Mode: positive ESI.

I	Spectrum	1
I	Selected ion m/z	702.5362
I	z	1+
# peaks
[87.0438, 0.114] = C4H7O2+
[89.0595, 1.000] = C4H9O2+
[102.1278, 0.145]
[133.0859, 0.779] = C6H13O3+
[177.1123, 0.110] = C8H17O4+
[495.4539, 0.111]
//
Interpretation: Best ion formula, uncertain: C35H76NO12+. It comes off at 1332 s. Energy setting: 30.
Ranked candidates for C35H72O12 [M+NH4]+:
  0.41 CCCCCCCCCCCCCOCCOCCOCCOCCOCCOCCOCCOCCOCCOCCOCCO
  0.59 something else

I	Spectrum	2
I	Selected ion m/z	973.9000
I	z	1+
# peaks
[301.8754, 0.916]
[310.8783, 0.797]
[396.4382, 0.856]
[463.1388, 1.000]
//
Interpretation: Best ion formula, uncertain: C62H118NO6+. What was isolated is the M+1 isotope of that ion. It comes off at 1329 s. Energy setting: 30.

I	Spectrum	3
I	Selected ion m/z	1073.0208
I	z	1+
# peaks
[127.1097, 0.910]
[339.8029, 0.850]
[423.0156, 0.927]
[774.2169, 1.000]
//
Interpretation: Ion formula C69H134NO6+; adduct and structure open. This scan alone may not settle the call. Much of the strong signal is not assigned to this ion. It comes off at 1333 s. Energy setting: 30.

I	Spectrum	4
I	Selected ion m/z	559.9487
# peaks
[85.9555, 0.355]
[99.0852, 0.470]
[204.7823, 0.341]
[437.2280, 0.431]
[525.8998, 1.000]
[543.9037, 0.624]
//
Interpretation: Reads as inorganic or metal-containing ion. It comes off at 1331 s. Energy setting: 30.

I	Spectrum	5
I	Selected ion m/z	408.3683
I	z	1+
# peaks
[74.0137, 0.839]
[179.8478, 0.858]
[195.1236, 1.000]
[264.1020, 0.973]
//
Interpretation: Best ion formula, uncertain: C22H50NO5+. This scan alone may not settle the call. It comes off at 1329 s. Energy setting: 30.

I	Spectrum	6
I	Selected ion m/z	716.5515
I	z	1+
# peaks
[89.0598, 0.888] = C4H9O2+
[133.0862, 1.000] = C6H13O3+
[142.1828, 0.249]
[241.2782, 0.275]
//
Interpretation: Best ion formula, uncertain: C36H78NO12+. It comes off at 1331 s. Energy setting: 30.

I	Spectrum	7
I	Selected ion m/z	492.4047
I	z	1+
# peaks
[102.1275, 1.000] = C6H16N+
//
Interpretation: Best ion formula, uncertain: C30H54NO4+. It comes off at 1331 s. Energy setting: 30.

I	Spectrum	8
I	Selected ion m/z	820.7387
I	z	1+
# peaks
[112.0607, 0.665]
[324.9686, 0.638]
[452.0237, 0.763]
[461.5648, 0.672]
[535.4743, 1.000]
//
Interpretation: Best ion formula, uncertain: C51H98NO6+. It comes off at 1330 s. Energy setting: 30.

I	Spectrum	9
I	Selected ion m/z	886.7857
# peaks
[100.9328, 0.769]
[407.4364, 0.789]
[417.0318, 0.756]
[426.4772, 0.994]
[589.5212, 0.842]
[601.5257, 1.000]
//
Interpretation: Ion formula C56H104NO6+; adduct and structure open. It comes off at 1332 s. Energy setting: 30.

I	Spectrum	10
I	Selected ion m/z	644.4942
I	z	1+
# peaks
[89.0596, 1.000] = C4H9O2+
[127.9128, 0.119]
[133.0857, 0.788] = C6H13O3+
[177.1121, 0.187] = C8H17O4+
[196.2185, 0.138]
[275.3027, 0.118]
[392.2125, 0.129]
//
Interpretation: C32H70NO11+; most likely C32H66O11 as [M+NH4]+. No structure assigned. Class: Organooxygen compounds. It comes off at 1333 s. Energy setting: 30.
Ranked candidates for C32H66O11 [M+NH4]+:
  0.37 CCCCCCCCCCCCOCCOCCOCCOCCOCCOCCOCCOCCOCCOCCO
  0.06 CC(C)CC(C)CC(CC(C)C)OCCOCCOCCOCCOCCOCCOCCOCCOCCOCCO
  0.04 CCCCCCCCCCC(C)OCCOCCOCCOCCOCCOCCOCCOCCOCCOCCO (in silico)
  0.53 something else

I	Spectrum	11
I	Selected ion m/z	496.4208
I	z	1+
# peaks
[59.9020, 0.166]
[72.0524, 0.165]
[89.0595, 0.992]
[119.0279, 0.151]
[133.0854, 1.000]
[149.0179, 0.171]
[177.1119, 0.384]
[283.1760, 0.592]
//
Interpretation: C26H58NO7+; most likely C26H54O7 as [M+NH4]+. No structure assigned. It comes off at 1332 s. Energy setting: 30.
Ranked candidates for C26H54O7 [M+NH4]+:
  0.30 3,6,9,12,15,18-Hexaoxadotriacontan-1-ol, CCCCCCCCCCCCCCOCCOCCOCCOCCOCCOCCO
  0.07 CCCCCCCCCCCCC(C)OCCOCCOCCOCCOCCOCCO (in silico)
  0.63 something else

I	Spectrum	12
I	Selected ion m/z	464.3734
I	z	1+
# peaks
[74.0964, 1.000] = C4H12N+
[88.1124, 0.156] = C5H14N+
[107.0019, 0.073]
[127.0278, 0.061]
[236.0332, 0.074]
[319.1831, 0.072]
//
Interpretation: Best ion formula, uncertain: C28H50NO4+. It comes off at 1331 s. Energy setting: 30.

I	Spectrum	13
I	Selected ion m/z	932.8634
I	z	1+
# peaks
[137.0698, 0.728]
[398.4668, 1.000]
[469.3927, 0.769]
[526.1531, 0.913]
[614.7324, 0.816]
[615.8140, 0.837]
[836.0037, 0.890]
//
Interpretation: Best ion formula, uncertain: C59H114NO6+. Much of the strong signal is not assigned to this ion. It comes off at 1330 s. Energy setting: 30.

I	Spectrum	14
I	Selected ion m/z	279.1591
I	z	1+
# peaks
[111.0414, 0.056]
[149.0231, 1.000] = C8H5O3+
[251.3015, 0.056]
//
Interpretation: Best ion formula, uncertain: C16H23O4+. Class: Benzene and substituted derivatives. It comes off at 1329 s. Energy setting: 30.
Ranked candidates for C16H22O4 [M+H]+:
  0.26 Dibutyl phthalate, CCCCOC(=O)c1ccccc1C(=O)OCCCC
  0.05 Diisobutyl phthalate, CC(C)COC(=O)c1ccccc1C(=O)OCC(C)C
  0.04 Octyl hydrogen phthalate, CCCCCCCCOC(=O)c1ccccc1C(=O)O
  0.65 something else

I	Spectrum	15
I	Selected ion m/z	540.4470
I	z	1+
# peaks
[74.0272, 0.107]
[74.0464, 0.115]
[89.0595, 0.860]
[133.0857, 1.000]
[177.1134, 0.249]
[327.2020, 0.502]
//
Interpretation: Tentatively CCCCCCCCCCCCCCOCCOCCOCCOCCOCCOCCOCCO or a related isomer (C28H58O8, [M+NH4]+). It comes off at 1332 s. Energy setting: 30.
Ranked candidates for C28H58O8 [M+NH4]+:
  0.60 CCCCCCCCCCCCCCOCCOCCOCCOCCOCCOCCOCCO
  0.40 something else

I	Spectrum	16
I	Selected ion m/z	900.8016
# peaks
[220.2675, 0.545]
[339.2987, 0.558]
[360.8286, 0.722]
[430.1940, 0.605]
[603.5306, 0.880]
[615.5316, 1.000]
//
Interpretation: Ion formula C57H106NO6+; adduct and structure open. It comes off at 1328 s. Energy setting: 30.

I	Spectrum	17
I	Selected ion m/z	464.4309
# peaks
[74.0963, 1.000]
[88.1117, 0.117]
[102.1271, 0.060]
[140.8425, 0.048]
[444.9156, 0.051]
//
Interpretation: Low-mass fragments fit 102.1271 C6H16N+, 88.1117 C5H14N+, 74.0963 C4H12N+. The spectrum may be mixed. It comes off at 1330 s. Energy setting: 30.

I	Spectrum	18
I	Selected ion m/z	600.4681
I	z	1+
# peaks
[89.0597, 0.948] = C4H9O2+
[126.0605, 0.125]
[133.0856, 1.000] = C6H13O3+
[177.1124, 0.207] = C8H17O4+
[199.8267, 0.116]
[208.8782, 0.111]
[445.0518, 0.112]
//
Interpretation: Likely Polidocanol, CCCCCCCCCCCCOCCOCCOCCOCCOCCOCCOCCOCCOCCO or a close isomer (C30H62O10, [M+NH4]+). It comes off at 1332 s. Energy setting: 30.
Ranked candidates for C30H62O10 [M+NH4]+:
  0.85 Polidocanol, CCCCCCCCCCCCOCCOCCOCCOCCOCCOCCOCCOCCOCCO
  0.15 something else

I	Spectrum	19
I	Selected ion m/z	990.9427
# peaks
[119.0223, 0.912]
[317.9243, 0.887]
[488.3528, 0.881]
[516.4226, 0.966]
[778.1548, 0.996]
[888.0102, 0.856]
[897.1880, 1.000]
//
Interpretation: Best ion formula, uncertain: C63H124NO6+. Much of the strong signal is not assigned to this ion. It comes off at 1331 s. Energy setting: 30.

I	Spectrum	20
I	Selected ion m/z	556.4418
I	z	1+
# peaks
[89.0595, 0.801] = C4H9O2+
[133.0856, 1.000] = C6H13O3+
[177.1124, 0.209] = C8H17O4+
[237.7448, 0.094]
[306.1814, 0.092]
[371.2282, 0.113]
//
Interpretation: Likely Octaethylene glycol monododecyl ether, CCCCCCCCCCCCOCCOCCOCCOCCOCCOCCOCCOCCO or a close isomer (C28H58O9, [M+NH4]+). Class: Organooxygen compounds. It comes off at 1331 s. Energy setting: 30.
Ranked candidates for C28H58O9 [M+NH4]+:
  0.74 Octaethylene glycol monododecyl ether, CCCCCCCCCCCCOCCOCCOCCOCCOCCOCCOCCOCCO
  0.26 something else

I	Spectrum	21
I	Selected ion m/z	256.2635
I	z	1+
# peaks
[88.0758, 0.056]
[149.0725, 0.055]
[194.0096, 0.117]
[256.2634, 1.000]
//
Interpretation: Best ion formula, uncertain: C16H34NO+. It comes off at 1331 s. Energy setting: 30.

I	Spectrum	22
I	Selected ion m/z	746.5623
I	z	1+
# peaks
[89.0598, 0.951] = C4H9O2+
[133.0854, 1.000] = C6H13O3+
[157.8871, 0.212]
[229.1308, 0.208]
//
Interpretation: Best ion formula, uncertain: C37H80NO13+. It comes off at 1331 s. Energy setting: 30.

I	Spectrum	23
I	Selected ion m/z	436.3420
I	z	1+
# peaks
[51.9312, 0.056]
[57.0699, 0.096] = C4H9+
[71.0855, 0.181] = C5H11+
[149.0231, 1.000] = C8H5O3+
[167.0341, 0.248] = C8H7O4+
//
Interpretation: C26H46NO4+; most likely C26H42O4 as [M+NH4]+. No structure assigned. Class: Benzene and substituted derivatives. It comes off at 1331 s. Energy setting: 30.
Ranked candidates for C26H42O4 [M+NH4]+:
  0.11 Dinonyl phthalate, CCCCCCCCCOC(=O)c1ccccc1C(=O)OCCCCCCCCC
  0.05 Octyl decyl phthalate, CCCCCCCCCCOC(=O)c1ccccc1C(=O)OCCCCCCCC
  0.04 1-O-heptyl 2-O-undecyl benzene-1,2-dicarboxylate, CCCCCCCCCCCOC(=O)c1ccccc1C(=O)OCCCCCCC
  0.03 bis(2-ethylheptyl) benzene-1,2-dicarboxylate, CCCCCC(CC)COC(=O)c1ccccc1C(=O)OCC(CC)CCCCC
  0.77 something else

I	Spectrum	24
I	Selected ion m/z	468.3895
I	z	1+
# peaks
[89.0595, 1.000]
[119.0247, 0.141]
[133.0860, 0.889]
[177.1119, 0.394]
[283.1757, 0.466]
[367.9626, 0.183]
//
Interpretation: C24H54NO7+; most likely C24H50O7 as [M+NH4]+. No structure assigned. It comes off at 1333 s. Energy setting: 30.
Ranked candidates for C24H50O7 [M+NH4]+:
  0.15 Hexaethylene glycol monododecyl ether, CCCCCCCCCCCCOCCOCCOCCOCCOCCOCCO
  0.05 CCCCCCCCCCC(C)OCCOCCOCCOCCOCCOCCO (in silico)
  0.04 CCCCCCCC(CCCC)OCCOCCOCCOCCOCCOCCO
  0.76 something else

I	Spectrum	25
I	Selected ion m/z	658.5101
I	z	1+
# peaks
[89.0596, 1.000] = C4H9O2+
[133.0859, 0.828] = C6H13O3+
[177.1120, 0.228] = C8H17O4+
[304.1055, 0.098]
[436.0715, 0.090]
[459.2836, 0.108]
[562.4400, 0.101]
//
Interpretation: C33H72NO11+; most likely C33H68O11 as [M+NH4]+. No structure assigned. It comes off at 1333 s. Energy setting: 30.
Ranked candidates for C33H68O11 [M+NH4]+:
  0.23 C13-Alcohol-10-ethoxylate, CCCCCCCCCCCCCOCCOCCOCCOCCOCCOCCOCCOCCOCCOCCO
  0.20 CCCCCCCCCCCC(C)OCCOCCOCCOCCOCCOCCOCCOCCOCCOCCO
  0.05 CC(C)CCCCCCCCCCOCCOCCOCCOCCOCCOCCOCCOCCOCCOCCO
  0.52 something else

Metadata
Organism or sample type: Caenorhabditis elegans
Acquired on: Thermo Orbitrap ID-X Tribrid
Medium: NGM plates with OP50, 51 mM NaCl
Method: positive mode lipidomics, C18
Genotype: wild type
Material: whole worms (day 1 adults)
Time: day 1 adult
This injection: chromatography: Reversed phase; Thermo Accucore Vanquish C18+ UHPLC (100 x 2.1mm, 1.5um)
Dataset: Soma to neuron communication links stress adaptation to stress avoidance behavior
